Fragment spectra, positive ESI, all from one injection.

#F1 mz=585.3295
{585.3301, 1000} "precursor"|{472.2407, 941} "C25H34N3O6+"
{84.0796, 683} "C5H10N+"|{361.1817, 605} "C24H25O3+"
{303.1175, 516}|{325.1758, 482} "C16H25N2O5+"
{168.1003, 454}|{120.0813, 422} "C8H10N+"
{151.0754, 406} "C9H11O2+"|{186.1101, 348}
{157.1013, 280} "C12H13+"|{208.1353, 267} "C12H18NO2+"
{233.1638, 262} "C14H21N2O+"|{315.1687, 260}
Annotation: Best ion formula, uncertain: C31H45N4O7+. Class: Carboxylic acids and derivatives. RT 187 s.

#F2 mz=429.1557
{429.1558, 1000} "precursor"|{341.0668, 394} "C18H13O7+ (C5H12O lost)"
{313.0705, 117} "C17H13O6+"|{373.1289, 71} "C20H21O7+ (C3H4O lost)"
{297.0401, 66} "C16H9O6+"|{342.0714, 64}
{285.0417, 51} "C15H9O6+"|{311.0561, 51} "C17H11O6+"
{299.0569, 48} "C16H11O6+"|{381.0978, 40} "C21H17O7+ (C2H8O lost)"
{312.0621, 31}|{295.0610, 28} "C17H11O5+"
{323.0545, 25}|{314.0737, 25}
Annotation: Likely formula C23H24O8 ([M+H]+, ion C23H25O8+). RT 189 s.
Structure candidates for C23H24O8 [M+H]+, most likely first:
  CC(C)(O)CCc1c(O)cc(O)c2c(=O)c3cc4c(c(O)c3oc12)OC(C)(C)C1OC41: 0.10
  other: 0.90

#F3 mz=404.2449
{182.0463, 1000} "C8H8NO4+"|{404.2462, 246} "precursor"
{79.0208, 240}|{141.0925, 133} "C8H13O2+"
{93.0672, 131}|{221.0831, 131}
{139.0352, 130}|{386.2290, 117} "C23H32NO4+ (H2O lost)"
{149.1296, 105}|{192.0283, 100} "C9H6NO4+"
{279.1151, 99}|{290.0338, 89}
{292.2322, 83}|{122.1037, 81}
Annotation: Best ion formula, uncertain: C23H34NO5+. RT 195 s.
Structure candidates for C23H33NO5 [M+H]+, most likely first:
  CC(=CC=CC(C)C)CCCC(C)(O)CCOc1c(O)cc2c(c1O)CNC2=O: 0.20
  other: 0.80

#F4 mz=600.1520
{600.1546, 1000} "precursor"|{540.1321, 161} "C30H22NO9+ (C2H4O2 lost)"
{426.0998, 151}|{454.0941, 103} "C26H16NO7+"
{558.1400, 53} "C30H24NO10+ (C2H2O lost)"|{541.1368, 52}
{427.1045, 49}|{512.1335, 49} "C29H22NO8+ (C3H4O3 lost)"
{494.1278, 43} "C29H20NO7+"|{514.1146, 37} "C28H20NO9+ (C4H6O2 lost)"
{424.0829, 34}|{522.1184, 31} "C30H20NO8+ (C2H6O3 lost)"
{455.0948, 28}|{398.0990, 27}
Annotation: [M+H]+ of C32H25NO11; best candidate, uncertain: Duclauxamide B, CC(=O)OC1C2C(=O)c3c(C)cc(O)c4c3C1(COC4=O)c1c2c2c(C)cc(=O)c3c(O)n(CCCC(=O)O)cc(c1=O)c23. RT 209 s.
Structure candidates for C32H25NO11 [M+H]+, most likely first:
  Duclauxamide B, CC(=O)OC1C2C(=O)c3c(C)cc(O)c4c3C1(COC4=O)c1c2c2c(C)cc(=O)c3c(O)n(CCCC(=O)O)cc(c1=O)c23: 0.70
  other: 0.30

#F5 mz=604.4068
{103.0395, 1000} "C4H7O3+"|{149.0930, 285}
{247.2038, 274} "C17H27O+"|{121.0618, 245}
{604.3989, 198} "precursor"|{175.1027, 175}
{147.0682, 164}|{131.0692, 153} "C6H11O3+"
{423.0305, 136}|{193.1022, 125} "C15H13+"
{255.1659, 125}|{149.1271, 114}
{587.3888, 114}|{87.0442, 110} "C4H7O2+"
Annotation: Best ion formula, uncertain: C31H58NO10+. RT 249 s.
Structure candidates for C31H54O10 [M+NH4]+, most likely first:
  CCCCCCCCCc1ccc(OCCOCCOCCOCCOCCOCCOCCOCC(=O)O)cc1: 0.37
  CCC(C)CCC(CC)c1ccc(OCCOCCOCCOCCOCCOCCOCCOCC(=O)O)cc1: 0.03
  other: 0.60

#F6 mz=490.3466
{361.1938, 1000} "C21H30O3P+"|{473.3203, 847} "C29H46O3P+ (NH3 lost)"
{417.2561, 747} "C25H38O3P+ (C4H11N lost)"|{249.0673, 641}
{305.1288, 585} "C17H22O3P+"|{362.1985, 229}
{306.1355, 110}|{250.0788, 97}
{418.2645, 95}|{474.3190, 58}
{173.0337, 58}
Annotation: Best ion formula, uncertain: C29H49NO3P+. A better scan would help confirm this. RT 313 s.
Structure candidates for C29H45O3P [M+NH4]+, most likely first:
  bis(2,4-ditert-butylphenyl) methyl phosphite, COP(Oc1ccc(C(C)(C)C)cc1C(C)(C)C)Oc1ccc(C(C)(C)C)cc1C(C)(C)C: 0.29
  CC(C)(C)c1ccc(OP(C)(=O)Oc2ccc(C(C)(C)C)cc2C(C)(C)C)c(C(C)(C)C)c1: 0.08
  other: 0.63

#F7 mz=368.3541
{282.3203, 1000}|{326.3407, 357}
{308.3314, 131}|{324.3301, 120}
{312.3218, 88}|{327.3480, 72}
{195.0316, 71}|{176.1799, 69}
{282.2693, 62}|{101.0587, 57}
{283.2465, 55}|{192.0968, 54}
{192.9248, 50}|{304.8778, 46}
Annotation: Ion formula C23H46NO2+; adduct and structure open. Much of the strong signal is not assigned to this ion. RT 344 s.

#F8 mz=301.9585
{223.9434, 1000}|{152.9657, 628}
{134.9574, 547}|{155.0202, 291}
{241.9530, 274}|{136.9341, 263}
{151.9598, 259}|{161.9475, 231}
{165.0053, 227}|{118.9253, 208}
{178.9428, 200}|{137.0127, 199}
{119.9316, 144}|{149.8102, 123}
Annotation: Likely inorganic or metal-containing ion. RT 480 s.

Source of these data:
MS platform: Maxis II HD Bruker q-TOF
Preparation in this study: Pooled pure compounds per plate column, analysed by LC-ESI-MS/MS on a Maxis II HD Bruker q-TOF in positive mode with one LC method.
Sample: run type: standard; material: 5-(hydroxymethyl)furan-2-carboxylic acid
Study: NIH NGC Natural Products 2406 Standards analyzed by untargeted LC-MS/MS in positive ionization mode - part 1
Keywords: Natural Products, NIH, Standards, Spectral libraries, Pure compounds
